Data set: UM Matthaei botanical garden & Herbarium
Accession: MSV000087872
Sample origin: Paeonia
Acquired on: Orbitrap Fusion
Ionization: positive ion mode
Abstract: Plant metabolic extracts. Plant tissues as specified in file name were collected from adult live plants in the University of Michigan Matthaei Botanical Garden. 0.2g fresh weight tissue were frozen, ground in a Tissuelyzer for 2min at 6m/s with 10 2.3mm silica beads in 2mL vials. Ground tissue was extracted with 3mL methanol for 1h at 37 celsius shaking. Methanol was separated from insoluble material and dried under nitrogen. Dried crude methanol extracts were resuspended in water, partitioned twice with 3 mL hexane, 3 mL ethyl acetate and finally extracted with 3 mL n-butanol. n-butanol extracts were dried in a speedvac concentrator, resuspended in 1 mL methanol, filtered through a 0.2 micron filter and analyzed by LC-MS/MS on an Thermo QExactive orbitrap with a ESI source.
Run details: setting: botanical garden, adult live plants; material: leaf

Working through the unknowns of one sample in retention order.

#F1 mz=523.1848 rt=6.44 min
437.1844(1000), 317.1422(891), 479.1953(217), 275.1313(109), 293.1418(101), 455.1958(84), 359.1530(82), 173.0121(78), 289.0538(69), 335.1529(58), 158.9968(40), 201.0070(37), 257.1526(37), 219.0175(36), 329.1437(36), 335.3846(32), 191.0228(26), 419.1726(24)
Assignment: Neutral losses: CO2 to 479.1953, C3H2O3 to 437.1844. No confident formula. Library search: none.

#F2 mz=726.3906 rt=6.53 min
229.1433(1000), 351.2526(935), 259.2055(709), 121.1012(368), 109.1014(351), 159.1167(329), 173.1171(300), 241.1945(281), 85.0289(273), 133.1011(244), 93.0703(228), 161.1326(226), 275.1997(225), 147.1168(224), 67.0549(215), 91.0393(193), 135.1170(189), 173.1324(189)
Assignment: Tentative composition C33H60NO16+. Confidence 0.59.
Annotated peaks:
  351.2526 C21H35O4+
  259.2055 C18H27O+
  241.1945 C18H25+
  229.1433 C12H21O4+
  173.1324 C13H17+
  173.1171 C9H17O3+
  161.1326 C12H17+
  159.1167 C12H15+
  147.1168 C11H15+
  135.1170 C10H15+
  133.1011 C10H13+
  121.1012 C9H13+
  109.1014 C8H13+
  93.0703 C7H9+
  91.0393 C3H7O3+
  85.0289 C4H5O2+
  67.0549 C5H7+

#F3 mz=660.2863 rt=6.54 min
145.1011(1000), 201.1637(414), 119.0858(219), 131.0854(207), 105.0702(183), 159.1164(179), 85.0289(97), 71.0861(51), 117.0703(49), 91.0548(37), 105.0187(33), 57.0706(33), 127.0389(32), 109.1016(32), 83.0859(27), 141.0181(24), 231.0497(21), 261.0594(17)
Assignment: C30H46NO15+; most likely C30H42O15 as [M+NH4]+. No structure assigned. This scan alone may not settle the call. Confidence 0.86.
Annotated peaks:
  201.1637 C15H21+
  159.1164 C12H15+
  145.1011 C11H13+
  131.0854 C10H11+
  119.0858 C9H11+
  117.0703 C9H9+
  105.0702 C8H9+
  85.0289 C4H5O2+
  71.0861 C5H11+

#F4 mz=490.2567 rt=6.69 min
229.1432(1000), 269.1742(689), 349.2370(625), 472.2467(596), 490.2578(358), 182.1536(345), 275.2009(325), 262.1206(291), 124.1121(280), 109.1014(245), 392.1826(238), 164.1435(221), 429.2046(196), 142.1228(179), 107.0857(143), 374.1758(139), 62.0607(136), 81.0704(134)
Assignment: Neutral losses: H2O to 472.2467, C2H8NO4P to 349.2370. Formula candidates: C23H41NO8P+, score 0.83. Top candidate: [M+H]+ of C23H40NO8P. Assuming C23H41NO8P+: main product ions: 472.2467 C23H39NO7P+, 429.2046 C21H34O7P+, 392.1826 C17H31NO7P+, 349.2370 C21H33O4+, 275.2009 C18H27O2+, 269.1742 C15H25O4+, 262.1206 C11H21NO4P+, 229.1432 C12H21O4+, 182.1536 C11H20NO+, 164.1435 C11H18N+, 142.1228 C8H16NO+, 124.1121 C8H14N+, 109.1014 C8H13+, 107.0857 C8H11+, 81.0704 C6H9+, 62.0607 C2H8NO+. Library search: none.

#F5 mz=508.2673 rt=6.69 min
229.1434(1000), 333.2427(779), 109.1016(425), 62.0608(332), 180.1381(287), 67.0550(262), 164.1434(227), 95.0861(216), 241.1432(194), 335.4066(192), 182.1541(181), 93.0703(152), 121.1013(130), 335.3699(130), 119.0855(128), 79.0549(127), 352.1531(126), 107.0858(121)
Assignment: Low-mass fragments fit 164.1434 C11H18N+, 121.1013 C9H13+, 119.0855 C9H11+, 109.1016 C8H13+, 107.0858 C8H11+, 95.0861 C7H11+, 93.0703 C7H9+. Formula candidates: C23H43NO9P+, score 0.10. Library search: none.

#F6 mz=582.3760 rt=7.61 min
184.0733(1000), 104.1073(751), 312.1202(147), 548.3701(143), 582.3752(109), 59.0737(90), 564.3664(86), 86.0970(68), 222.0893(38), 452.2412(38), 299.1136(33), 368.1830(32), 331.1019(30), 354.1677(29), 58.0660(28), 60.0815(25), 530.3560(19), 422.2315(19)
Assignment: A weak lead: LPC 20:1;O2, C28H56NO9P, [M+H]+. Confidence 0.82.
Annotated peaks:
  582.3752 C28H57NO9P+ precursor
  564.3664 C28H55NO8P+ (H2O lost)
  312.1202 C11H23NO7P+
  184.0733 C5H15NO4P+
  104.1073 C5H14NO+
  86.0970 C5H12N+

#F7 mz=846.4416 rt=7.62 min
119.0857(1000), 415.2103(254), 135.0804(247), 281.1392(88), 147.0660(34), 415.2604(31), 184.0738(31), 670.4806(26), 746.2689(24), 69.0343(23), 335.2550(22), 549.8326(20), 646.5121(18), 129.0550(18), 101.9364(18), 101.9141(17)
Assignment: Low-mass fragments fit 135.0804 C9H11O+, 119.0857 C9H11+. No confident formula. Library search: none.

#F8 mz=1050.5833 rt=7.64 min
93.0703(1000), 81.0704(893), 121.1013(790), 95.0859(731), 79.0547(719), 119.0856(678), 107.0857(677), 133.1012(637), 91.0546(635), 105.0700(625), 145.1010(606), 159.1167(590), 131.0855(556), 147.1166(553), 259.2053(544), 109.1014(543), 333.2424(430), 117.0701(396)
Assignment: Low-mass fragments fit 159.1167 C12H15+, 147.1166 C11H15+, 145.1010 C11H13+, 133.1012 C10H13+, 131.0855 C10H11+, 121.1013 C9H13+, 119.0856 C9H11+, 117.0701 C9H9+, 109.1014 C8H13+, 107.0857 C8H11+, 105.0700 C8H9+, 95.0859 C7H11+, 93.0703 C7H9+, 91.0546 C7H7+, 81.0704 C6H9+, 79.0547 C6H7+. No confident formula. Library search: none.

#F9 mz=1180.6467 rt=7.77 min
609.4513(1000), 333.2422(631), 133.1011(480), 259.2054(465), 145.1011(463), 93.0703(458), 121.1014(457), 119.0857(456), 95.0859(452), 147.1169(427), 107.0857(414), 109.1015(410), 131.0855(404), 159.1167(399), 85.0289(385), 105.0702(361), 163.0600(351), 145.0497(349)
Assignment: Low-mass fragments fit 163.0600 C6H11O5+, 159.1167 C12H15+, 147.1169 C11H15+, 145.1011 C11H13+, 145.0497 C6H9O4+, 133.1011 C10H13+, 131.0855 C10H11+, 121.1014 C9H13+, 119.0857 C9H11+, 109.1015 C8H13+, 107.0857 C8H11+, 105.0702 C8H9+, 95.0859 C7H11+, 93.0703 C7H9+, 85.0289 C4H5O2+. No confident formula. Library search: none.
